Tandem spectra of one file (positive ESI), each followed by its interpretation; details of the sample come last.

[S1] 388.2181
strong (>30%): 83.0602 [C4H7N2+] 84.0442 [C4H6NO+] 84.0806 [C5H10N+] 86.0962 [C5H12N+] 240.0973 [C10H14N3O4+] 370.2077 [C16H28N5O5+ loss of H2O]
medium (5-30%): 56.0497 [C3H6N+] 70.0651 [C4H8N+] 72.0807 [C4H10N+] 87.0551 [C3H7N2O+] 101.0708 [C4H9N2O+] 115.0863 [C5H11N2O+] 120.0804 [C8H10N+] 128.0815 [C5H10N3O+] 129.0656 [C5H9N2O2+] 129.1020 [C6H13N2O+] 132.1017 [C6H14NO2+] 141.1020 [C7H13N2O+] 144.0653 [C6H10NO3+] 144.1016 [C7H14NO2+] 155.1176 [C8H15N2O+] 161.0918 [C6H13N2O3+] 161.1280 [C7H17N2O2+] 183.1125 [C9H15N2O2+] 197.1282 [C10H17N2O2+] 200.1389 [C9H18N3O2+] 211.1206 212.1037 228.1340 [C10H18N3O3+] 239.1133 [C10H15N4O3+] 243.1329 [C11H19N2O4+] 257.1241 [C10H17N4O4+] 354.1657 371.1901 371.2283
weak (<5%): 242.1489 [C11H20N3O3+]
Call: [M+H]+ of C16H29N5O6; a weak lead is Gln-Gln-Leu, CC(C)CC(NC(=O)C(CCC(N)=O)NC(=O)C(N)CCC(N)=O)C(=O)O or something close to it. Class: Polypeptides. Retention time: 44 s.
Chance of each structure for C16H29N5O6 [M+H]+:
  0.43 Gln-Gln-Leu, CC(C)CC(NC(=O)C(CCC(N)=O)NC(=O)C(N)CCC(N)=O)C(=O)O
  0.10 Gln-Gln-Ile, CCC(C)C(NC(=O)C(CCC(N)=O)NC(=O)C(N)CCC(N)=O)C(=O)O
  0.47 none of these

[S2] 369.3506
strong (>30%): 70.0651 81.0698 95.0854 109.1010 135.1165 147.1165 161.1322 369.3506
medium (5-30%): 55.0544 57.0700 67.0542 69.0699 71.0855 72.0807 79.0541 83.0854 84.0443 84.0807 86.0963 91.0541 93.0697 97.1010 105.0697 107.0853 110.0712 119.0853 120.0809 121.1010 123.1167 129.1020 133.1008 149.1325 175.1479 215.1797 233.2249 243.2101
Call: Low-mass fragments fit 161.1322 C12H17+, 149.1325 C11H17+, 147.1165 C11H15+, 135.1165 C10H15+, 133.1008 C10H13+, 129.1020 C6H13N2O+, 123.1167 C9H15+, 121.1010 C9H13+, 120.0809 C8H10N+, 119.0853 C9H11+, 110.0712 C5H8N3+, 109.1010 C8H13+, 107.0853 C8H11+, 105.0697 C8H9+, 97.1010 C7H13+, 95.0854 C7H11+, 93.0697 C7H9+, 91.0541 C7H7+, 86.0963 C5H12N+, 84.0807 C5H10N+, 84.0443 C4H6NO+, 83.0854 C6H11+, 81.0698 C6H9+, 79.0541 C6H7+, 72.0807 C4H10N+, 71.0855 C5H11+, 70.0651 C4H8N+, 69.0699 C5H9+, 67.0542 C5H7+, 57.0700 C4H9+, 55.0544 C4H7+. Retention time: 44 s.

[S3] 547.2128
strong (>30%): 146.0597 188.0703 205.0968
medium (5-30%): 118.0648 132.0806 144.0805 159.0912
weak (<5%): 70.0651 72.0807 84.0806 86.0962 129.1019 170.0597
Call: Low-mass fragments fit 159.0912 C10H11N2+, 144.0805 C10H10N+, 132.0806 C9H10N+, 118.0648 C8H8N+. Formula candidates: C23H35N2O13+ 0.32. Retention time: 44 s.

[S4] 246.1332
strong (>30%): 84.0806 [C5H10N+] 228.1224 [C11H18NO4+ loss of H2O] 246.1330 [C11H20NO5+ precursor]
medium (5-30%): 86.0962 [C5H12N+] 87.0551 110.0234 [C5H4NO2+] 141.1019 156.1016 [C8H14NO2+ loss of C3H6O3] 166.0860 [C9H12NO2+ loss of C2H8O3] 187.1075 212.0913 [C10H14NO4+ loss of CH6O] 229.1179
weak (<5%): 56.0497 [C3H6N+] 67.0542 [C5H7+] 69.0699 [C5H9+] 70.0651 [C4H8N+] 72.0806 [C4H10N+] 74.0599 [C3H8NO+] 84.0442 [C4H6NO+] 85.0283 [C4H5O2+] 85.0394 85.0646 [C5H9O+] 96.0806 [C6H10N+] 98.0236 [C4H4NO2+] 98.0962 [C6H12N+] 113.1071 114.0912 [C6H12NO+] 120.0804 [C8H10N+] 121.0645 [C8H9O+] 126.0910 [C7H12NO+] 129.1020 130.0648 130.0863 [C6H12NO2+] 132.1017 [C6H14NO2+] 168.1016 [C9H14NO2+ loss of C2H6O3] 200.1416
Call: Composition C11H20NO5+; not identified further. A better scan would help confirm this. Retention time: 46 s.

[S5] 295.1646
strong (>30%): 86.0963 [C5H12N+]
medium (5-30%): 69.0699 [C5H9+] 70.0651 [C4H8N+] 72.0807 [C4H10N+] 84.0443 [C4H6NO+] 84.0806 [C5H10N+] 120.0806 [C8H10N+] 136.0755 [C8H10NO+] 166.0859 [C9H12NO2+] 182.0810 [C9H12NO3+] 295.1652 [C15H23N2O4+ precursor]
weak (<5%): 55.0545 56.0497 67.0542 81.0698 91.0540 95.0854 129.1020 [C6H13N2O+] 130.0862 165.0543 245.2266
Call: [M+H]+ of C15H22N2O4; a weak lead is H-Leu-Tyr-OH, CC(C)CC(N)C(=O)NC(Cc1ccc(O)cc1)C(=O)O or something close to it. Retention time: 47 s.
Chance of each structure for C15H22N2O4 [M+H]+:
  0.53 H-Leu-Tyr-OH, CC(C)CC(N)C(=O)NC(Cc1ccc(O)cc1)C(=O)O
  0.11 Ile-Tyr, CCC(C)C(N)C(=O)NC(Cc1ccc(O)cc1)C(=O)O
  0.36 none of these

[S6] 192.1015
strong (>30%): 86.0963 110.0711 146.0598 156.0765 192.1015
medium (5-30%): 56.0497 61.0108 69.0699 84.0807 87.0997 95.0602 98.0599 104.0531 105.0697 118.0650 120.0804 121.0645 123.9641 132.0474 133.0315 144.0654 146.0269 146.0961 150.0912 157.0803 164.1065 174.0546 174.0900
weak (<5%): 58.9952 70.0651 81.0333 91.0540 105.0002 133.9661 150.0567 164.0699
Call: Composition C11H14NO2+; not identified further. Retention time: 47 s.

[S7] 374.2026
strong (>30%): 84.0442 [C4H6NO+] 86.0962 [C5H12N+] 87.0551 [C3H7N2O+] 98.0235 [C4H4NO2+] 115.0499 [C4H7N2O2+] 132.0765 [C4H10N3O2+] 226.0818 [C9H12N3O4+] 243.1085 [C9H15N4O4+]
medium (5-30%): 69.0699 [C5H9+] 70.0287 [C3H4NO+] 83.0602 [C4H7N2+] 88.0391 [C3H6NO2+] 101.0708 [C4H9N2O+] 125.0343 [C5H5N2O2+] 129.0656 [C5H9N2O2+] 132.1015 [C6H14NO2+] 136.0390 [C7H6NO2+] 139.0500 [C6H7N2O2+] 167.0447 [C7H7N2O3+] 169.0603 [C7H9N2O3+] 181.0604 [C8H9N2O3+] 184.0714 [C7H10N3O3+] 197.1281 [C10H17N2O2+] 209.0553 242.1495 [C11H20N3O3+] 243.1329 [C11H19N2O4+] 277.1178 [C14H17N2O4+ loss of CH11N3O2] 281.1126 [C13H17N2O5+ loss of C2H11N3O] 294.1443 [C14H20N3O4+ loss of CH8N2O2] 298.1390 [C13H20N3O5+ loss of C2H8N2O] 322.1392 339.1651 [C15H23N4O5+ loss of H2O + NH3] 340.1495 356.1921 [C15H26N5O5+ loss of H2O] 357.1759 [C15H25N4O6+ loss of NH3] 374.2027 [C15H28N5O6+ precursor]
Call: [M+H]+ of C15H27N5O6; a weak lead is Asn-Gln-Ile, CCC(C)C(NC(=O)C(CCC(N)=O)NC(=O)C(N)CC(N)=O)C(=O)O or something close to it. Class: Polypeptides. Retention time: 51 s.
Chance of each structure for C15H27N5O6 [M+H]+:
  0.20 Asn-Gln-Ile, CCC(C)C(NC(=O)C(CCC(N)=O)NC(=O)C(N)CC(N)=O)C(=O)O
  0.11 Asn-Gln-Leu, CC(C)CC(NC(=O)C(CCC(N)=O)NC(=O)C(N)CC(N)=O)C(=O)O
  0.69 none of these

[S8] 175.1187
strong (>30%): 60.0558 70.0651 [C4H8N+] 116.0704 [C5H10NO2+ loss of CH5N3] 157.0758 175.1194 [C6H15N4O2+ precursor]
medium (5-30%): 55.0181 [C3H3O+] 55.0545 [C4H7+] 56.9650 69.0335 [C4H5O+] 72.0807 [C4H10N+] 83.0489 83.0854 84.9595 85.0283 [C4H5O2+ loss of C2H10N4] 87.0439 [C4H7O2+ loss of C2H8N4] 88.0213 91.0540 92.8997 97.0282 104.0705 [C4H10NO2+ loss of C2H5N3] 111.0438 113.0595 115.0387 118.0649 127.0389 130.0319 130.0649 130.0973 [C5H12N3O+ loss of CH3NO] 132.0441 132.9584 133.9265 151.9374 158.0600 158.0918 [C6H12N3O2+ loss of NH3]
weak (<5%): 57.0337 [C3H5O+] 112.0867 [C5H10N3+ loss of CH5NO2]
Call: [M+H]+ of C6H14N4O2; best candidate, uncertain: Arginine, NC(N)=NCCCC(N)C(=O)O. Class: Carboxylic acids and derivatives. Retention time: 53 s.
Chance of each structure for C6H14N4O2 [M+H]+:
  0.56 Arginine, NC(N)=NCCCC(N)C(=O)O
  0.03 3-amino-5-(diaminomethylideneamino)pentanoic acid, N=C(N)NCCC(N)CC(=O)O
  0.41 none of these

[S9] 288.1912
strong (>30%): 70.0651 [C4H8N+] 72.0807 [C4H10N+] 86.0962 [C5H12N+] 185.1644 [C10H21N2O+]
medium (5-30%): 55.0545 [C4H7+] 60.0558 69.0699 [C5H9+] 84.0443 [C4H6NO+] 84.0806 [C5H10N+] 110.0711 [C5H8N3+] 113.0595 [C6H9O2+] 114.0627 116.0704 [C5H10NO2+] 120.0806 [C8H10N+] 129.1020 [C6H13N2O+] 143.1176 [C7H15N2O+] 171.1125 [C8H15N2O2+] 175.1189 189.1228 [C8H17N2O3+ loss of C5H9NO] 213.1594 [C11H21N2O2+ loss of C2H5NO2]
weak (<5%): 56.0497 60.0445 69.0334 74.0598 [C3H8NO+] 112.0867 115.0865 126.0911 130.0862 147.1125 156.1128 158.0922 [C6H12N3O2+] 171.1490 [C9H19N2O+] 173.1279 199.1439 270.1335 271.1754
Call: [M+H]+ of C13H25N3O4; a weak lead is Ile-Val-Gly, CCC(C)C(N)C(=O)NC(C(=O)NCC(=O)O)C(C)C or something close to it. Class: Polypeptides. Retention time: 54 s.
Chance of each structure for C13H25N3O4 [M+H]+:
  0.43 Ile-Val-Gly, CCC(C)C(N)C(=O)NC(C(=O)NCC(=O)O)C(C)C
  0.04 Val-Ile-Gly, CCC(C)C(NC(=O)C(N)C(C)C)C(=O)NCC(=O)O
  0.53 none of these

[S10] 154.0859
strong (>30%): 108.0806 [C7H10N+ loss of CH2O2] 126.0911 [C7H12NO+ loss of CO] 130.9816 136.0755 [C8H10NO+ loss of H2O] 154.0859 [C8H12NO2+ precursor]
medium (5-30%): 56.9650 67.0543 [C5H7+ loss of C3H5NO2] 68.0495 [C4H6N+ loss of C4H6O2] 70.0651 [C4H8N+ loss of C4H4O2] 80.0493 [C5H6N+ loss of C3H6O2] 81.0334 [C5H5O+ loss of C3H7NO] 82.0649 [C5H8N+ loss of C3H4O2] 84.0443 [C4H6NO+ loss of C4H6O] 84.0807 [C5H10N+ loss of C3H2O2] 94.0649 [C6H8N+ loss of C2H4O2] 95.0601 98.0600 [C5H8NO+ loss of C3H4O] 108.0443 [C6H6NO+ loss of C2H6O] 109.0282 [C6H5O2+ loss of C2H7N] 110.0599 [C6H8NO+ loss of C2H4O] 112.0755 [C6H10NO+ loss of C2H2O] 112.9715 116.9659 126.0547 [C6H8NO2+ loss of C2H4] 126.0654 136.0390
weak (<5%): 56.0497 [C3H6N+ loss of C5H6O2] 69.0334 [C4H5O+ loss of C4H7NO] 80.9451 81.0696 [C6H9+ loss of C2H3NO2] 83.0489 [C5H7O+ loss of C3H5NO] 109.9585 111.0379 112.0395 [C5H6NO2+ loss of C3H6] 120.0805 131.0185
Call: Composition C8H12NO2+; not identified further. Retention time: 55 s.
Chance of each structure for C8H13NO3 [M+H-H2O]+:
  0.10 4-oxo-4-pyrrolidin-2-ylbutanoic acid, O=C(O)CCC(=O)C1CCCN1
  0.90 none of these

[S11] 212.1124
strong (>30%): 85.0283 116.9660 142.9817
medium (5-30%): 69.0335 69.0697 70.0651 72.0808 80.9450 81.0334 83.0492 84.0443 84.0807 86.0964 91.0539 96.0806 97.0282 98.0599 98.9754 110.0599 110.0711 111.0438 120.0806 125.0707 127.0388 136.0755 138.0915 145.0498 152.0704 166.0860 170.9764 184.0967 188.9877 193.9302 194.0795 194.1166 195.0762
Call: Ion formula probably C7H18NO6+. Retention time: 57 s.

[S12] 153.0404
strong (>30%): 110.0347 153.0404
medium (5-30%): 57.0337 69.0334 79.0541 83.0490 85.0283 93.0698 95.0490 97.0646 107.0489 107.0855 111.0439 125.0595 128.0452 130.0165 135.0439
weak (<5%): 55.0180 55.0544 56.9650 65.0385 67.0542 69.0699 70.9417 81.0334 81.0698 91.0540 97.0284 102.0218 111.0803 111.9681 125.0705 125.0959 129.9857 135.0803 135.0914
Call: Likely formula C5H4N4O2 ([M+H]+, ion C5H5N4O2+). Retention time: 59 s.

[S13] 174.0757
strong (>30%): 84.0443 [C4H6NO+ loss of C3H6O3] 86.0963 [C5H12N+ loss of C2O4] 96.0442 [C5H6NO+ loss of C2H6O3] 114.0548 [C5H8NO2+ loss of C2H4O2] 128.0703 [C6H10NO2+ loss of CH2O2] 128.1068 133.0074 146.0599 151.0179 174.0758 [C7H12NO4+ precursor]
medium (5-30%): 55.0181 [C3H3O+] 56.0497 [C3H6N+] 58.0654 [C3H8N+] 60.0445 [C2H6NO+] 60.0810 [C3H10N+] 61.0108 68.0495 [C4H6N+] 69.0336 [C4H5O+] 72.0444 [C3H6NO+] 82.0650 [C5H8N+ loss of C2H4O4] 84.0806 [C5H10N+ loss of C2H2O4] 85.0282 [C4H5O2+ loss of C3H7NO2] 86.0598 [C4H8NO+ loss of C3H4O3] 97.0075 100.0754 [C5H10NO+ loss of C2H2O3] 102.0549 [C4H8NO2+ loss of C3H4O2] 110.0601 [C6H8NO+ loss of CH2O2 + H2O] 115.0388 [C5H7O3+ loss of C2H5NO] 118.0650 120.0232 123.0230 126.0545 [C6H8NO2+ loss of CH4O2] 132.0805 156.0651 [C7H10NO3+ loss of H2O] 156.1013 159.0674
Call: Ion formula probably C7H12NO4+. Retention time: 60 s.

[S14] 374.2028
strong (>30%): 84.0442 [C4H6NO+] 86.0962 [C5H12N+] 87.0551 [C3H7N2O+] 132.0765 [C4H10N3O2+] 243.1084 [C9H15N4O4+]
medium (5-30%): 69.0698 [C5H9+] 70.0286 [C3H4NO+] 70.0650 [C4H8N+] 72.0807 [C4H10N+] 74.0599 [C3H8NO+] 83.0602 [C4H7N2+] 84.0806 [C5H10N+] 87.0996 88.0390 [C3H6NO2+] 98.0235 [C4H4NO2+] 101.0707 [C4H9N2O+] 110.0710 [C5H8N3+] 115.0499 [C4H7N2O2+] 129.1019 [C6H13N2O+] 130.0497 [C5H8NO3+] 132.1016 [C6H14NO2+] 136.0390 [C7H6NO2+] 143.1176 [C7H15N2O+] 147.0760 [C5H11N2O3+] 169.0601 [C7H9N2O3+] 181.0603 [C8H9N2O3+] 199.1798 [C11H23N2O+] 209.0553 226.0817 [C9H12N3O4+] 227.1748 [C12H23N2O2+] 242.1491 [C11H20N3O3+] 339.1651 [C15H23N4O5+ loss of H2O + NH3] 340.1493 356.1933 [C15H26N5O5+ loss of H2O] 357.1761 [C15H25N4O6+ loss of NH3] 374.2048 [C15H28N5O6+ precursor]
Call: [M+H]+ of C15H27N5O6; a weak lead is Asn-Gln-Ile, CCC(C)C(NC(=O)C(CCC(N)=O)NC(=O)C(N)CC(N)=O)C(=O)O or something close to it. Class: Polypeptides. Retention time: 62 s.
Chance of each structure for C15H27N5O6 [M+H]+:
  0.35 Asn-Gln-Ile, CCC(C)C(NC(=O)C(CCC(N)=O)NC(=O)C(N)CC(N)=O)C(=O)O
  0.06 Asn-Gln-Leu, CC(C)CC(NC(=O)C(CCC(N)=O)NC(=O)C(N)CC(N)=O)C(=O)O
  0.59 none of these

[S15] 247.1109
strong (>30%): 56.0497 [C3H6N+] 70.0650 [C4H8N+] 104.0526 [C4H10NS+] 116.0703 [C5H10NO2+] 247.1102 [C10H19N2O3S+ precursor]
medium (5-30%): 61.0108 [C2H5S+] 69.0334 [C4H5O+] 72.0807 [C4H10N+] 84.0806 [C5H10N+] 85.0282 [C4H5O2+] 86.0962 [C5H12N+] 97.0282 [C5H5O2+] 103.0387 [C4H7O3+] 120.0805 [C8H10N+] 127.0386 [C6H7O3+] 199.1072 [C9H15N2O3+ loss of CH4S] 229.1257
weak (<5%): 55.0544 81.0333 [C5H5O+] 84.0443 84.9596 85.0837 88.0390 91.0541 98.9751 115.0387 129.1020 [C6H13N2O+] 132.1019 156.0803 158.0593 158.9959 181.0490 187.1073 201.1019 201.1229 232.1398
Call: Likely Methionylproline, CSCCC(N)C(=O)N1CCCC1C(=O)O or a close isomer (C10H18N2O3S, [M+H]+). Class: Carboxylic acids and derivatives. Retention time: 62 s.
Chance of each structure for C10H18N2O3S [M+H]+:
  0.73 Methionylproline, CSCCC(N)C(=O)N1CCCC1C(=O)O
  0.27 none of these

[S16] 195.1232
strong (>30%): 70.0651 [C4H8N+] 84.0806 [C5H10N+] 144.1017
medium (5-30%): 56.9650 67.0542 [C5H7+] 69.0698 [C5H9+] 79.0542 [C6H7+] 81.0335 [C5H5O+] 81.0698 [C6H9+] 85.0396 [C3H5N2O+] 86.0962 [C5H12N+] 88.0391 89.0595 91.0540 [C7H7+] 93.0697 [C7H9+] 98.0599 [C5H8NO+ loss of C4H7N3] 107.0490 [C7H7O+ loss of C2H8N4] 109.9584 110.0234 112.0867 [C5H10N3+ loss of C4H5NO] 113.1069 [C6H13N2+ loss of C3H2N2O] 121.0643 125.0698 [C6H9N2O+ loss of C3H6N2] 129.1023 [C6H13N2O+ loss of C3H2N2] 131.0013 135.0439 141.1021 [C7H13N2O+ loss of C2H2N2] 149.0119 149.0599 153.0531 153.9480 161.1282 166.0859 166.9835 177.0066 177.0539
Call: Ion formula probably C9H15N4O+. May be an in-source fragment. Retention time: 64 s.

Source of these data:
Species: Mus musculus
Mass spectrometer: Q Exactive
Material: stomach tissue
Method: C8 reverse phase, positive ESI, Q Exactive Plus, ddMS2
Data set: Mice GIMap Stomach Positive
